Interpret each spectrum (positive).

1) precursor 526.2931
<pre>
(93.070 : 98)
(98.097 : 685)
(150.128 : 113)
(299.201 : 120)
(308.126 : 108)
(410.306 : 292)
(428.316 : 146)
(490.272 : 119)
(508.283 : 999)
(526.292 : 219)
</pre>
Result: Likely formula C27H44NO7P ([M+H]+, ion C27H45NO7P+). Observed at 544 s.
Peaks: 526.292 C27H45NO7P+ precursor | 508.283 C27H43NO6P+ loss of H2O | 490.272 C27H41NO5P+ loss of 2 H2O | 428.316 C27H42NO3+ loss of H3PO4 | 308.126 C12H23NO6P+ | 299.201 C20H27O2+ | 150.128 C10H16N+ | 98.097 C6H12N+ | 93.070 C7H9+

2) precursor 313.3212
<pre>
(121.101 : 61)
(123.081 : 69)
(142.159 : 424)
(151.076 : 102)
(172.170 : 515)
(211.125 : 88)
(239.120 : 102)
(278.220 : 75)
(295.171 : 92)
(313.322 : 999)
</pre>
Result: Likely formula C19H40N2O ([M+H]+, ion C19H41N2O+). Class: Carboxylic acids and derivatives. Observed at 550 s.
Peaks: 313.322 C19H41N2O+ precursor | 172.170 C10H22NO+ | 142.159 C9H20N+ | 123.081 C8H11O+

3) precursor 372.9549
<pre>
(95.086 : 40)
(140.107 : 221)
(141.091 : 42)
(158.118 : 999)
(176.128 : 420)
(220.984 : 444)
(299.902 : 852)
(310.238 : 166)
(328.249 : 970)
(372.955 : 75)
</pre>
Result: Tentative composition C13H15Br2N2O+. Much of the strong signal is not assigned to this ion. Observed at 527 s.

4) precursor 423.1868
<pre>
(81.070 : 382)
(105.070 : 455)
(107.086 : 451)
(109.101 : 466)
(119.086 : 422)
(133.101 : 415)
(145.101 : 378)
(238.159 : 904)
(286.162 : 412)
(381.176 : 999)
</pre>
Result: Precursor loses C2H2O to 381.176. Candidate ion formulas, none certain: C22H32ClN2O2S+ (score 0.53, explains 100%). Top candidate: [M+H]+ of C22H31ClN2O2S. Assuming C22H32ClN2O2S+: fragment formulas: 381.176 C20H30ClN2OS+, 286.162 C18H24NS+, 238.159 C17H20N+, 145.101 C11H13+, 133.101 C10H13+, 119.086 C9H11+, 109.101 C8H13+, 107.086 C8H11+, 105.070 C8H9+, 81.070 C6H9+. Observed at 554 s.

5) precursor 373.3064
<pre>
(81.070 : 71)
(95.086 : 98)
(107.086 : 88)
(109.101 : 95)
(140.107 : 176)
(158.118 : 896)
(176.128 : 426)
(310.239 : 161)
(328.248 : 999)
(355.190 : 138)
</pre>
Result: Tentative composition C20H41N2O4+. Observed at 530 s.
Peaks: 328.248 C18H34NO4+ loss of C2H7N | 310.239 C18H32NO3+ loss of C2H9NO | 176.128 C8H18NO3+ | 158.118 C8H16NO2+ | 140.107 C8H14NO+ | 109.101 C8H13+ | 107.086 C8H11+ | 95.086 C7H11+ | 81.070 C6H9+

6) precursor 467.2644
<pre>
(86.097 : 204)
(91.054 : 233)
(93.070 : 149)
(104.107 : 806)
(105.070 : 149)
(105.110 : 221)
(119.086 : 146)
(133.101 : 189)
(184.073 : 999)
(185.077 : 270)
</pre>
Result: Fragments with one fitting formula: 133.101 C10H13+, 119.086 C9H11+, 105.070 C8H9+, 104.107 C5H14NO+, 93.070 C7H9+, 91.054 C7H7+, 86.097 C5H12N+. Observed at 539 s.

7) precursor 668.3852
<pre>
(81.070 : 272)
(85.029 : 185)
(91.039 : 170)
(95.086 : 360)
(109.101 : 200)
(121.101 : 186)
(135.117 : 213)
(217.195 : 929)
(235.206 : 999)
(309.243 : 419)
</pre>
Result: Tentative composition C31H58NO14+. Observed at 555 s.
Peaks: 309.243 C19H33O3+ | 235.206 C16H27O+ | 217.195 C16H25+ | 135.117 C10H15+ | 109.101 C8H13+ | 95.086 C7H11+ | 91.039 C3H7O3+ | 85.029 C4H5O2+ | 81.070 C6H9+

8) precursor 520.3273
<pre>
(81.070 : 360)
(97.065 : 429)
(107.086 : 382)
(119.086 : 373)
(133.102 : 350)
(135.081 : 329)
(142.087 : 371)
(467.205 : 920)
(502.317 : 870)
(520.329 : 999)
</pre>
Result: Tentative composition C29H46NO7+. Observed at 542 s.
Peaks: 520.329 C29H46NO7+ precursor | 502.317 C29H44NO6+ loss of H2O | 142.087 C7H12NO2+ | 135.081 C9H11O+ | 133.102 C10H13+ | 119.086 C9H11+ | 107.086 C8H11+ | 97.065 C6H9O+ | 81.070 C6H9+

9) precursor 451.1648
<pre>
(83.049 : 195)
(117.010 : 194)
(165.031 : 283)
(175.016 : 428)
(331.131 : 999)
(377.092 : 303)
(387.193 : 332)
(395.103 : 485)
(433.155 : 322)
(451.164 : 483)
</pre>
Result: Precursor loses H2O to 433.155, C4H8 to 395.103. Candidate ion formulas, none certain: C19H33O8P2+ (score 0.83, explains 100%); C24H29NaO5P+ (score 0.09, explains 100%). Top candidate: [M+H]+ of C19H32O8P2. Assuming C19H33O8P2+: assigned ions: 433.155 C19H31O7P2+, 395.103 C15H25O8P2+, 377.092 C15H23O7P2+, 175.016 C6H8O4P+, 165.031 C5H10O4P+, 83.049 C5H7O+. Observed at 528 s.

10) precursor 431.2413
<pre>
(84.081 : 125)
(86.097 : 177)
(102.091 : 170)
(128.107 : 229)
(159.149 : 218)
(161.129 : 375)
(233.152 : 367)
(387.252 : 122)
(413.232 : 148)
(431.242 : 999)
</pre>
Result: Precursor loses H2O to 413.232, CO2 to 387.252. Fragments with one fitting formula: 161.129 C7H17N2O2+, 159.149 C8H19N2O+, 128.107 C7H14NO+, 102.091 C5H12NO+, 86.097 C5H12N+, 84.081 C5H10N+. Observed at 542 s.

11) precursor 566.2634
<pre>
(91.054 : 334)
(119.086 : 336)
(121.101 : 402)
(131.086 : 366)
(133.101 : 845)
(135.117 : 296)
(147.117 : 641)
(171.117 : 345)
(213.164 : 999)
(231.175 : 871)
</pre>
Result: Tentatively the lipid SQMG 16:4 (C25H40O11S, [M+NH4]+). Observed at 539 s.
Peaks: 231.175 C16H23O+ | 213.164 C16H21+ | 171.117 C13H15+ | 147.117 C11H15+ | 135.117 C10H15+ | 133.101 C10H13+ | 131.086 C10H11+ | 119.086 C9H11+ | 91.054 C7H7+

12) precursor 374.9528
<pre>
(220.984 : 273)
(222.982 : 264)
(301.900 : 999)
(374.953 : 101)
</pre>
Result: Tentative composition C13H15Br2N2O+. The selected precursor is its M+2 isotope peak. Observed at 527 s.

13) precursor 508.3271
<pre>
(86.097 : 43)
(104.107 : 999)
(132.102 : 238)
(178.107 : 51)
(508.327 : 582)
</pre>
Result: Likely CCC=CCC=CCC=CCC=CCC=CCC(=O)OCC(O)COC(OCC[N+](C)(C)C)C(=O)[O-] or a close isomer (C28H45NO7, [M+H]+). Observed at 545 s.
Peaks: 508.327 C28H46NO7+ precursor | 178.107 C7H16NO4+ | 132.102 C6H14NO2+ | 104.107 C5H14NO+ | 86.097 C5H12N+
Candidates for C28H45NO7 [M+H]+, with the chance of each: 71% CCC=CCC=CCC=CCC=CCC=CCC(=O)OCC(O)COC(OCC[N+](C)(C)C)C(=O)[O-] | 29% other

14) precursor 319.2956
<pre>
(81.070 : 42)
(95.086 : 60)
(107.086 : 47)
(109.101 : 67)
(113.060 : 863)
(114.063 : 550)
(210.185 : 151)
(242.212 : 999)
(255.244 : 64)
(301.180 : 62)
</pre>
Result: Fragments with one fitting formula: 113.060 C6H9O2+, 109.101 C8H13+, 95.086 C7H11+. Observed at 554 s.

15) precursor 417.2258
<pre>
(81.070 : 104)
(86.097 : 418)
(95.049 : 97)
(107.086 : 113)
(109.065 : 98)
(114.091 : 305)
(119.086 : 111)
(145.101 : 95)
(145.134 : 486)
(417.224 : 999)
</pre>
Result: Fragments with one fitting formula: 145.134 C7H17N2O+, 145.101 C11H13+, 119.086 C9H11+, 114.091 C6H12NO+, 109.065 C7H9O+, 107.086 C8H11+, 95.049 C6H7O+, 86.097 C5H12N+, 81.070 C6H9+. Observed at 531 s.

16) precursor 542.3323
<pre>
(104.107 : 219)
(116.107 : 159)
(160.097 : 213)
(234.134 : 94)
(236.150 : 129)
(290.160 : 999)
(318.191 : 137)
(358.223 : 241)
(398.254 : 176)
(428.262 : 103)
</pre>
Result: Tentative composition C28H48NO9+. Observed at 534 s.
Peaks: 398.254 C21H36NO6+ | 358.223 C18H32NO6+ | 318.191 C15H28NO6+ | 290.160 C13H24NO6+ | 236.150 C10H22NO5+ | 234.134 C10H20NO5+ | 160.097 C7H14NO3+ | 116.107 C6H14NO+ | 104.107 C5H14NO+

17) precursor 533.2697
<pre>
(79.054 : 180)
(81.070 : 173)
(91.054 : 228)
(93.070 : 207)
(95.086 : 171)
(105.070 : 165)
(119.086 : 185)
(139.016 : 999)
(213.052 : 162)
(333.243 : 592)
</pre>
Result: Fragments with one fitting formula: 119.086 C9H11+, 105.070 C8H9+, 95.086 C7H11+, 93.070 C7H9+, 91.054 C7H7+, 81.070 C6H9+, 79.054 C6H7+. Candidate ion formulas, none certain: C26H46O7PS+ (score 0.09, explains 100%). Observed at 559 s.

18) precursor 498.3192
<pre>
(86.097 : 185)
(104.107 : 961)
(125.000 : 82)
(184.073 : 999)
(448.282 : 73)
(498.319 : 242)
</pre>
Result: Tentatively the lipid LPC 15:0;O (C23H48NO8P, [M+H]+). Observed at 554 s.
Peaks: 498.319 C23H49NO8P+ precursor | 448.282 C22H43NO6P+ loss of CH6O2 | 184.073 C5H15NO4P+ | 125.000 C2H6O4P+ | 104.107 C5H14NO+ | 86.097 C5H12N+

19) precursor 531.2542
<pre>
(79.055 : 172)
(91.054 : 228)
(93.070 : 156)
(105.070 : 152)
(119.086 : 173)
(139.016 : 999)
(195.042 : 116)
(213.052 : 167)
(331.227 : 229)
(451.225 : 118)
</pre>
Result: Fragments with one fitting formula: 119.086 C9H11+, 105.070 C8H9+, 93.070 C7H9+, 91.054 C7H7+, 79.055 C6H7+. Candidate ion formulas, none certain: C26H44O7PS+ (score 0.10, explains 100%). Observed at 552 s.

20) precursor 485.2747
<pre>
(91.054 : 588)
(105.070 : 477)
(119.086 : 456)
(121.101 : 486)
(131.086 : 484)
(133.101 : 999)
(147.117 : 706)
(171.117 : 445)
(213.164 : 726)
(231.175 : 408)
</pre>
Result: Tentatively the lipid MGMG 16:4 (C25H40O9, [M+H]+). Observed at 548 s.
Peaks: 231.175 C16H23O+ | 213.164 C16H21+ | 171.117 C13H15+ | 147.117 C11H15+ | 133.101 C10H13+ | 131.086 C10H11+ | 119.086 C9H11+ | 105.070 C8H9+ | 91.054 C7H7+

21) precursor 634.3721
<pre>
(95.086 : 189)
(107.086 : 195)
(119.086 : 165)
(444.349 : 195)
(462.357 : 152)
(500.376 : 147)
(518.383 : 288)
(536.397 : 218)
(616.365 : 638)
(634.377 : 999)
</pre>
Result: Precursor loses H3PO4 to 536.397. Fragments with one fitting formula: 119.086 C9H11+, 107.086 C8H11+, 95.086 C7H11+. Observed at 540 s.

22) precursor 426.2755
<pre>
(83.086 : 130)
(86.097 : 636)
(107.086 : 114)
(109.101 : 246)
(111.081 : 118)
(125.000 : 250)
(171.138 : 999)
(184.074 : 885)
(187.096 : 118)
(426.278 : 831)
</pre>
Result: Fragments with one fitting formula: 171.138 C10H19O2+, 111.081 C7H11O+, 109.101 C8H13+, 107.086 C8H11+, 86.097 C5H12N+, 83.086 C6H11+. Observed at 543 s.

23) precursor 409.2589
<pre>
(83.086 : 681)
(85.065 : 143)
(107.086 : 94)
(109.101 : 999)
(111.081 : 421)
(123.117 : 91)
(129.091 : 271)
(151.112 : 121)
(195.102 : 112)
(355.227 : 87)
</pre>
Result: Likely formula C23H36O6 ([M+H]+, ion C23H37O6+). Observed at 542 s.
Peaks: 355.227 C23H31O3+ loss of 3 H2O | 195.102 C11H15O3+ | 151.112 C10H15O+ | 129.091 C7H13O2+ | 123.117 C9H15+ | 111.081 C7H11O+ | 109.101 C8H13+ | 107.086 C8H11+ | 85.065 C5H9O+ | 83.086 C6H11+

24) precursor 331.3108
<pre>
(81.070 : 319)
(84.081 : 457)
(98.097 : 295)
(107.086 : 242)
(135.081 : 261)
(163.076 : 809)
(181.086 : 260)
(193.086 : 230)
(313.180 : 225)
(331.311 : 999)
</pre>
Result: The ion is C22H39N2+. Observed at 559 s.

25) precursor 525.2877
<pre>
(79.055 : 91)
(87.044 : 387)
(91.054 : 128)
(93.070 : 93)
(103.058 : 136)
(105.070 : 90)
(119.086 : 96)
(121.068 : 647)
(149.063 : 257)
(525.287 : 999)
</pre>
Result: Candidate ion formulas, none certain: C28H45O7S+ (score 0.68, explains 97%). Top candidate: [M+H]+ of C28H44O7S. Assuming C28H45O7S+: main product ions: 149.063 C6H13O2S+, 121.068 C5H13OS+, 119.086 C9H11+, 105.070 C8H9+, 103.058 C5H11S+, 93.070 C7H9+, 91.054 C7H7+, 87.044 C4H7O2+, 79.055 C6H7+. Observed at 555 s.

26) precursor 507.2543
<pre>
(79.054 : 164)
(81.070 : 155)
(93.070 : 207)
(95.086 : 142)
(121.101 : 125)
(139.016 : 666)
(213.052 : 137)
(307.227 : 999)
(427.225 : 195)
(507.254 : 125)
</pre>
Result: Fragments with one fitting formula: 95.086 C7H11+, 93.070 C7H9+, 81.070 C6H9+, 79.054 C6H7+. Observed at 536 s.

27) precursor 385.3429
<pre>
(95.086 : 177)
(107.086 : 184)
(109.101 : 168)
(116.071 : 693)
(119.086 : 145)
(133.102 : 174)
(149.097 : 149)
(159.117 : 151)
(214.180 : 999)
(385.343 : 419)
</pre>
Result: Likely formula C22H44N2O3 ([M+H]+, ion C22H45N2O3+). This scan alone may not settle the call. Observed at 544 s.
Peaks: 385.343 C22H45N2O3+ precursor | 214.180 C12H24NO2+ | 159.117 C12H15+ | 149.097 C10H13O+ | 133.102 C10H13+ | 119.086 C9H11+ | 116.071 C5H10NO2+ | 109.101 C8H13+ | 107.086 C8H11+ | 95.086 C7H11+

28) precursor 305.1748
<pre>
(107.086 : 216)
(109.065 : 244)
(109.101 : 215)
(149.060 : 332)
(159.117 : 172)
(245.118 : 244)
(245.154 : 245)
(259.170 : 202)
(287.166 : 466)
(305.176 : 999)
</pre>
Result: The ion is C18H25O4+. Observed at 531 s.
Peaks: 305.176 C18H25O4+ precursor | 259.170 C17H23O2+ loss of CH2O2 | 245.154 C16H21O2+ loss of C2H4O2 | 245.118 C15H17O3+ loss of C3H8O | 159.117 C12H15+ | 149.060 C9H9O2+ | 109.101 C8H13+ | 109.065 C7H9O+ | 107.086 C8H11+

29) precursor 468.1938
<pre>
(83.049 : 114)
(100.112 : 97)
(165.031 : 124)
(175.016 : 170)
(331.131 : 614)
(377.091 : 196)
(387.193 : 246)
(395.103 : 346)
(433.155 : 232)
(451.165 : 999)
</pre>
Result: Fragments with one fitting formula: 100.112 C6H14N+, 83.049 C5H7O+. Observed at 530 s.

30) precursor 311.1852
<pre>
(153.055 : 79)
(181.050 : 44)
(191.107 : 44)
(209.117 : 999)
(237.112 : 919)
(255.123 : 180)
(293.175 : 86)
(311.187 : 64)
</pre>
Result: Likely formula C17H26O5 ([M+H]+, ion C17H27O5+). Observed at 549 s.
Peaks: 311.187 C17H27O5+ precursor | 293.175 C17H25O4+ loss of H2O | 255.123 C13H19O5+ loss of C4H8 | 237.112 C13H17O4+ loss of C4H10O | 209.117 C12H17O3+ | 191.107 C12H15O2+ | 181.050 C9H9O4+ | 153.055 C8H9O3+

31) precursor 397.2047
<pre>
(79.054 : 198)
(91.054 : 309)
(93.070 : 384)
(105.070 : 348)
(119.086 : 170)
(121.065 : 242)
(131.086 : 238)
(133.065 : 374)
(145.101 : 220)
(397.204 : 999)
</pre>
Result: Fragments with one fitting formula: 145.101 C11H13+, 131.086 C10H11+, 121.065 C8H9O+, 119.086 C9H11+, 105.070 C8H9+, 93.070 C7H9+, 91.054 C7H7+, 79.054 C6H7+. Candidate ion formulas, none certain: C21H33O5S+ (score 0.26, explains 96%). Observed at 528 s.

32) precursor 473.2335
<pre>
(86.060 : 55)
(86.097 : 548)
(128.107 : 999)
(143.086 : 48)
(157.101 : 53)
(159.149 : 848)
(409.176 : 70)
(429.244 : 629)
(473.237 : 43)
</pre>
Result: Precursor loses CO2 to 429.244. Fragments with one fitting formula: 159.149 C8H19N2O+, 157.101 C12H13+, 128.107 C7H14NO+, 86.097 C5H12N+, 86.060 C4H8NO+. Candidate ion formulas, none certain: C18H37N2O12+ (score 0.10, explains 91%). Observed at 529 s.

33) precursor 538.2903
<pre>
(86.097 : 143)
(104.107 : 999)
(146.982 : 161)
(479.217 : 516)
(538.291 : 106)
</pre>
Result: Tentatively the lipid LPC 18:4 (C26H46NO7P, [M+Na]+). Observed at 559 s.
Peaks: 538.291 C26H46NNaO7P+ precursor | 479.217 C23H37NaO7P+ loss of C3H9N | 146.982 C2H5NaO4P+ | 104.107 C5H14NO+ | 86.097 C5H12N+

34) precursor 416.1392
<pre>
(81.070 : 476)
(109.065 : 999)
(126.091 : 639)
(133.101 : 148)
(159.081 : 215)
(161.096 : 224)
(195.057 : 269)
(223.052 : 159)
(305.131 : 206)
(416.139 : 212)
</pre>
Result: Tentative composition C20H28Cl2NO4+. Observed at 547 s.
Peaks: 416.139 C20H28Cl2NO4+ precursor | 305.131 C18H22ClO2+ | 223.052 C12H12ClO2+ | 195.057 C11H12ClO+ | 161.096 C11H13O+ | 159.081 C11H11O+ | 133.101 C10H13+ | 126.091 C7H12NO+ | 109.065 C7H9O+ | 81.070 C6H9+

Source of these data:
Source given for the study: Ocean Environmental Samples
Instrument: Q Exactive
Method: Q Exactive
Project: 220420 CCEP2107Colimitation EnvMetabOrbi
